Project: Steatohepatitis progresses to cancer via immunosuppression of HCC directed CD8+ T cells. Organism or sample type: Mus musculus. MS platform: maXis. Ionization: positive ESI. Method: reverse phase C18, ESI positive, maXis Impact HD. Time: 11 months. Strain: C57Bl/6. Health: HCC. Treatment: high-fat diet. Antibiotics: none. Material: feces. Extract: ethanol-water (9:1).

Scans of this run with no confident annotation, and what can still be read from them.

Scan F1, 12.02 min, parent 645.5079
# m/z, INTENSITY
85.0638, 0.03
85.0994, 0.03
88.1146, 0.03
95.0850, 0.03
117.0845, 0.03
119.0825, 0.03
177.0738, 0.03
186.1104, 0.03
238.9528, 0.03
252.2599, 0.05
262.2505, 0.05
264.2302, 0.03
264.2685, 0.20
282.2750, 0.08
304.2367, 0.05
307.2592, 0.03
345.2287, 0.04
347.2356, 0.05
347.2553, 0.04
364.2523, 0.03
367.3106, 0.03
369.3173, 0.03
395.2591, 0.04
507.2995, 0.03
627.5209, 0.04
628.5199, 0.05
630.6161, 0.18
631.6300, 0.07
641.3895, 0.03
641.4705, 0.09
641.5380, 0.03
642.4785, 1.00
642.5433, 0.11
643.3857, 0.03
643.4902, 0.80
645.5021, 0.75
Tentative composition C38H70NaO6+. A better scan would help confirm this.

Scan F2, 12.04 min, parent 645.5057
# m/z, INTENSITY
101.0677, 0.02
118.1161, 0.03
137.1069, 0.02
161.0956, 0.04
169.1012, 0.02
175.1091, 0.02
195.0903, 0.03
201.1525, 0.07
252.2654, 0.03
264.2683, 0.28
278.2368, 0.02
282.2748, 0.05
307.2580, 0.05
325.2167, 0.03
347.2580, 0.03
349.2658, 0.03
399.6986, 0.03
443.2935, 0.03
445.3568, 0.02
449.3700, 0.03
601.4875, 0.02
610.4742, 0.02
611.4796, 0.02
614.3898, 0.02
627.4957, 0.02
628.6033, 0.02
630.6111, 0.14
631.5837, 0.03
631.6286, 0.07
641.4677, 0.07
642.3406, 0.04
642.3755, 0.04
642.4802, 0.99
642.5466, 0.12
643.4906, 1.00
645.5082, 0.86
Tentative composition C38H70NaO6+. A better scan would help confirm this.

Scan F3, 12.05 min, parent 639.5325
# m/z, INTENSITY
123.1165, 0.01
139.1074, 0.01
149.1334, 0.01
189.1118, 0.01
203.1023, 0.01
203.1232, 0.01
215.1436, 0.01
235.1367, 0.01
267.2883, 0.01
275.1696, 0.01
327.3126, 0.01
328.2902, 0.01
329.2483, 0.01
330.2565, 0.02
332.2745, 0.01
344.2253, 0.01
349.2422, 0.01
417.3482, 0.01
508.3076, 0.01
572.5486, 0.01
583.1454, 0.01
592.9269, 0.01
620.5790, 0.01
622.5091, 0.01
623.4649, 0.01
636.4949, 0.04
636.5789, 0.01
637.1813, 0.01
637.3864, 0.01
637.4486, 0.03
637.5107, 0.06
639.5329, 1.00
Tentative composition C40H72NaO4+. Another ion of the same compound would help confirm this.

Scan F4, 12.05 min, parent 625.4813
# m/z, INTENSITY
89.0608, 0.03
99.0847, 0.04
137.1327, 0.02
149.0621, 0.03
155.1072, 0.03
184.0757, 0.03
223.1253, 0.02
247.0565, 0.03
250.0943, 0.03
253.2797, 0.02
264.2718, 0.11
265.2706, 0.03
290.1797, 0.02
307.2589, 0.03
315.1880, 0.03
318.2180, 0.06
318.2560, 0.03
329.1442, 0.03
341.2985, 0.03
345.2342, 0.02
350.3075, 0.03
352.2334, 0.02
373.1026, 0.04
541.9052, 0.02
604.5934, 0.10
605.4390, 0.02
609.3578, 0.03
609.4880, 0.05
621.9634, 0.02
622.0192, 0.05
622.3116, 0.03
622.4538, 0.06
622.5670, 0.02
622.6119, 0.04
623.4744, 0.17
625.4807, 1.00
Tentative composition C40H65O5+. A better scan would help confirm this.

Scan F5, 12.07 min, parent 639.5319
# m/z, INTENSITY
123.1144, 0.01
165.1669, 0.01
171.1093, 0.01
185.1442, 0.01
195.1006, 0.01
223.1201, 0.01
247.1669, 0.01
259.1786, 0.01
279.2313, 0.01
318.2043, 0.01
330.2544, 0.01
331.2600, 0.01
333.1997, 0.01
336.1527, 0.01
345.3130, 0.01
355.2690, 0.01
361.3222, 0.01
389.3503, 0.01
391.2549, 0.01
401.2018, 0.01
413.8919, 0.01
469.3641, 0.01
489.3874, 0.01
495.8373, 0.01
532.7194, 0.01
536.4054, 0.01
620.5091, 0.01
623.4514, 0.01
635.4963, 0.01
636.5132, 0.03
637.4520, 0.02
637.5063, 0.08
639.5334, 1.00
Tentative composition C40H72NaO4+. Another ion of the same compound would help confirm this.

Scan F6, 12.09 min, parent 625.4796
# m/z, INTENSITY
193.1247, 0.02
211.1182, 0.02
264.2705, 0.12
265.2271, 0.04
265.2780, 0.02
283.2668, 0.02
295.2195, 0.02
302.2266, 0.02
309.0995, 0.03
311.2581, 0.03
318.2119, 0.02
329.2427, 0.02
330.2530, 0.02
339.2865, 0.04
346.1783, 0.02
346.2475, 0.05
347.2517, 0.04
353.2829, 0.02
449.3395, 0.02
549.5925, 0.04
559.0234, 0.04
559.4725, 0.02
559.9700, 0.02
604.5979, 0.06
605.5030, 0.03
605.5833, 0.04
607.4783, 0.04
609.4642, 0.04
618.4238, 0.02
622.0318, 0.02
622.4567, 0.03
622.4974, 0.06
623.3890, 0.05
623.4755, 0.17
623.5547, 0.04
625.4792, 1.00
Tentative composition C40H65O5+. A better scan would help confirm this.

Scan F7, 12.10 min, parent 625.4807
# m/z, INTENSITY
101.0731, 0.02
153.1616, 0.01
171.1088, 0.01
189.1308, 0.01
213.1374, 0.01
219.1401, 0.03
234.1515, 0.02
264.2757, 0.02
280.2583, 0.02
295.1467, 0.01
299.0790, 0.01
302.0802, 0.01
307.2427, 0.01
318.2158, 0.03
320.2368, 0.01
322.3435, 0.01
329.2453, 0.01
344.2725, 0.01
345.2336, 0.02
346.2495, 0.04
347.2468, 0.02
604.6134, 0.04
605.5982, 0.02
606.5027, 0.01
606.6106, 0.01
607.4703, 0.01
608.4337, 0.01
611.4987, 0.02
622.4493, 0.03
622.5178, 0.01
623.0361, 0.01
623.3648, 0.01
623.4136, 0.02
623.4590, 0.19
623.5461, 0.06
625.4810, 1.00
The ion is C38H66NaO5+. Another ion of the same compound would help confirm this.

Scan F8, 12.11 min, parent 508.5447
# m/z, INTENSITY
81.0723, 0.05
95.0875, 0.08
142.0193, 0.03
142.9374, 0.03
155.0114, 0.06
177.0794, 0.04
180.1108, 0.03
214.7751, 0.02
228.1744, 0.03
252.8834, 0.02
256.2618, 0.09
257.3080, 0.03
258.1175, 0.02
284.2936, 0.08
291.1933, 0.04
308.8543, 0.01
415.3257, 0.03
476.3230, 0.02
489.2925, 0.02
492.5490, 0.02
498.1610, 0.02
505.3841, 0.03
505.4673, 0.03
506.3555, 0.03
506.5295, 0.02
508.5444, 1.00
Tentative composition C34H70NO+.

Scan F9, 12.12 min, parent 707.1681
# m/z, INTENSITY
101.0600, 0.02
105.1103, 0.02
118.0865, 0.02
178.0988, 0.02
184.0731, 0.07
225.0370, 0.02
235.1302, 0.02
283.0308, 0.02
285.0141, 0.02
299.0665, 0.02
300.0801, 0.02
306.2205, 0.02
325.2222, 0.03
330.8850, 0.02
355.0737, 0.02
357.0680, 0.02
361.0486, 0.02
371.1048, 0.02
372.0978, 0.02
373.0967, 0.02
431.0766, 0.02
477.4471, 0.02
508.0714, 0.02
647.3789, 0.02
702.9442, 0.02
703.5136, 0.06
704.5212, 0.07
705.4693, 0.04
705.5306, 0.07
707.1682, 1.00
Low-mass fragments fit 118.0865 C5H12NO2+, 101.0600 C5H9O2+.

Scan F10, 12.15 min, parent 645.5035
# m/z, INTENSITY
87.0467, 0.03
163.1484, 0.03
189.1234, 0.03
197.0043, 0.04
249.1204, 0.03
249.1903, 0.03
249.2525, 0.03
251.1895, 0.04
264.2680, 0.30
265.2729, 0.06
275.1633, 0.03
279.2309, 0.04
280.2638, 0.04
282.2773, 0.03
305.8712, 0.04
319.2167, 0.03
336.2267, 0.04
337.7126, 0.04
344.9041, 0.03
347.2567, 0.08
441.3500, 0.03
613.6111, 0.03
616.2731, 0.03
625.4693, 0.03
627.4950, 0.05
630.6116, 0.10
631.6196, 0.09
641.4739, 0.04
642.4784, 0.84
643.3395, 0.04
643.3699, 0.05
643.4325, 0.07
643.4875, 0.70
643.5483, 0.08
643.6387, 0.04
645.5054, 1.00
Tentative composition C38H70NaO6+. A better scan would help confirm this.

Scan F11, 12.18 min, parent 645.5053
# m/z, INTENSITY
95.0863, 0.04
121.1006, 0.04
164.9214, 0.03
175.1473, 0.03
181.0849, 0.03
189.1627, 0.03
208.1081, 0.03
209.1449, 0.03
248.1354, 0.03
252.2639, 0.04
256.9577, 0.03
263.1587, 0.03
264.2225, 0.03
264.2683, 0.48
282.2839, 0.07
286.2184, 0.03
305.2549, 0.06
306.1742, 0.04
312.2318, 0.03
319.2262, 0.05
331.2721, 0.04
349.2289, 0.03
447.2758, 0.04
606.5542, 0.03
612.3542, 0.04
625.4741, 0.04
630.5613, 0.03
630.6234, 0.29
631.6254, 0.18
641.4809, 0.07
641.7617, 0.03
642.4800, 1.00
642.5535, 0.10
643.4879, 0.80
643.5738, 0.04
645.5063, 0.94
Tentative composition C40H69O6+. A better scan would help confirm this.

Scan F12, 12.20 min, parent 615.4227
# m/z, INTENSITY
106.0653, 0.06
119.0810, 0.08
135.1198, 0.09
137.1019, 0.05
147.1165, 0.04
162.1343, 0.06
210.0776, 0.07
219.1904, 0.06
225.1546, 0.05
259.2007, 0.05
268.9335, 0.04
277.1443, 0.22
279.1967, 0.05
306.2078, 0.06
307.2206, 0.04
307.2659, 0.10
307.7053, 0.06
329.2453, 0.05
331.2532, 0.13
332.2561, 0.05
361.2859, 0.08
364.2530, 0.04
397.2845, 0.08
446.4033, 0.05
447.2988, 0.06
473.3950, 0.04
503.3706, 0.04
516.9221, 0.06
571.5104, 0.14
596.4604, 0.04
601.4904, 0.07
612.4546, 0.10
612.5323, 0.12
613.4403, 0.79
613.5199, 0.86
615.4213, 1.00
Low-mass fragments fit 147.1165 C11H15+, 119.0810 C4H11N2O2+, 106.0653 C7H8N+.

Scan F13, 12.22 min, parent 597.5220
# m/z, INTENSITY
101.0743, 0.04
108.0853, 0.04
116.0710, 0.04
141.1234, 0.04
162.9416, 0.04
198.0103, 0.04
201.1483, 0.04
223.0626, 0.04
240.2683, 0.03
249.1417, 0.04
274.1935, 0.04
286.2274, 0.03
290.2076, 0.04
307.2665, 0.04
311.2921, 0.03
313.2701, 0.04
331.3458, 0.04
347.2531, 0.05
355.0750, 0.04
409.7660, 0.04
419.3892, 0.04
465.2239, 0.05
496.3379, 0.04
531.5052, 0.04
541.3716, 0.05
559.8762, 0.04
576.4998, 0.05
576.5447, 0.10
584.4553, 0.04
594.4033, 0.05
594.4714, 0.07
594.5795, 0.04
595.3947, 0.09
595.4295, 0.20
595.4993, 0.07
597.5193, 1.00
Tentative composition C38H70NaO3+. Another ion of the same compound would help confirm this.

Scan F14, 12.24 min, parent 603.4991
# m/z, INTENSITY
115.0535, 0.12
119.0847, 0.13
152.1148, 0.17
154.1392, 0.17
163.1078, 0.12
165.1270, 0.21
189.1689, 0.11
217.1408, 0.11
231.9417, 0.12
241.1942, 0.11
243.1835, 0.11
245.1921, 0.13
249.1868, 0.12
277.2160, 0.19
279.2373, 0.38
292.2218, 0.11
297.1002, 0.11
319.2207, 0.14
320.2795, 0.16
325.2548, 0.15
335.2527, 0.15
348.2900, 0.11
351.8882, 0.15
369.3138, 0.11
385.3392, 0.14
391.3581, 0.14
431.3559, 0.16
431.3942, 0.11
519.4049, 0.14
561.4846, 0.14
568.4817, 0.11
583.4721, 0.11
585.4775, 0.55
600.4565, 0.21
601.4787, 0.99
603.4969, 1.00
Tentative composition C38H67O5+.

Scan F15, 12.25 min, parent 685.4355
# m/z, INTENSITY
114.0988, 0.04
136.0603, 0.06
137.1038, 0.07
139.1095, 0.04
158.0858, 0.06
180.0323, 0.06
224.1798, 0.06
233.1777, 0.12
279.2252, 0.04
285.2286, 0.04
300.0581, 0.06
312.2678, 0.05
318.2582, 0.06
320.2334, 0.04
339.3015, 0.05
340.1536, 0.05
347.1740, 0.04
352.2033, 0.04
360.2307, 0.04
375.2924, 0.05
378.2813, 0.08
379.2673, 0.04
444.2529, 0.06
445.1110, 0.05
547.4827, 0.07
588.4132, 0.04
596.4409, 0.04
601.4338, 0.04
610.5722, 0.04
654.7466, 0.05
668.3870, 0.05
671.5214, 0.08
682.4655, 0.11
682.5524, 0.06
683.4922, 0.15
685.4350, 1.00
The ion is C42H63NaO4P+. Another ion of the same compound would help confirm this.

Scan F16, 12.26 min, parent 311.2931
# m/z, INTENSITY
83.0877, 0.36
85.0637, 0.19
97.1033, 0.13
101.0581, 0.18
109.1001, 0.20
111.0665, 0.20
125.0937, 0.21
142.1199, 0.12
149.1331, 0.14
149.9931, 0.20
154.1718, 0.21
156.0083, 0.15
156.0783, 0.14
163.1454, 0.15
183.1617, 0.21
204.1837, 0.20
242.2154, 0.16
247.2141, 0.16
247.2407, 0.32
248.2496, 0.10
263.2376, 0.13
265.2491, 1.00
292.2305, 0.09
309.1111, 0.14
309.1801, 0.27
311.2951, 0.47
The ion is C20H39O2+. A better scan would help confirm this. Some main peaks are unassigned, so the spectrum may be mixed.
